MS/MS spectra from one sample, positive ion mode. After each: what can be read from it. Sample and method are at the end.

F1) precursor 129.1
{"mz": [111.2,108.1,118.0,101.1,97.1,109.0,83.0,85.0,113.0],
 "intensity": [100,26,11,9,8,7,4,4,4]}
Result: Tentative composition C8H17O+. Eluted at 21.6 min. Energy setting: 35.

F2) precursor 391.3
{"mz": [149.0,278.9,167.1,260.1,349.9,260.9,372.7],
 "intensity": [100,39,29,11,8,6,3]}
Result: Tentative composition C24H39O4+. Eluted at 21.6 min. Energy setting: 35.

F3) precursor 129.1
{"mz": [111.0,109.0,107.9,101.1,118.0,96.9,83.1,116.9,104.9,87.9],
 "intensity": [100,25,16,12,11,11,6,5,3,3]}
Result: Tentative composition C8H17O+. A better scan would help confirm this. Eluted at 21.6 min. Energy setting: 35.

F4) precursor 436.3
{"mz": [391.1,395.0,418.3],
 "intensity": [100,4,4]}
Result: Tentative composition C26H46NO4+. Eluted at 21.9 min. Energy setting: 35.

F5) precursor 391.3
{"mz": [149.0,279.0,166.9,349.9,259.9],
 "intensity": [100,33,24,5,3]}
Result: Tentative composition C24H39O4+. Estimated probability 0.53. Eluted at 22.2 min. Energy setting: 35.

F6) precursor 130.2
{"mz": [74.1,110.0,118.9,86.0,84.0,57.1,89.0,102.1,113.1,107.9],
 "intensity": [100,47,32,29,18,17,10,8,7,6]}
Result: Tentative composition C8H20N+. Eluted at 22.8 min. Energy setting: 35.

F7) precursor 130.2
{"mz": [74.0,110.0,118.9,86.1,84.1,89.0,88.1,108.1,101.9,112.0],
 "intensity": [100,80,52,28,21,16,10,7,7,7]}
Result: Tentative composition C8H20N+. Eluted at 22.9 min. Energy setting: 35.

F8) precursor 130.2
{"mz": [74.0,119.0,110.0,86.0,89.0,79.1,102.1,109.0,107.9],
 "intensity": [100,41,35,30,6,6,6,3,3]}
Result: Tentative composition C8H20N+. Eluted at 23.0 min. Energy setting: 35.

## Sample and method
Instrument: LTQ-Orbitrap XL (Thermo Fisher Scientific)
This injection: blank injection
Dataset: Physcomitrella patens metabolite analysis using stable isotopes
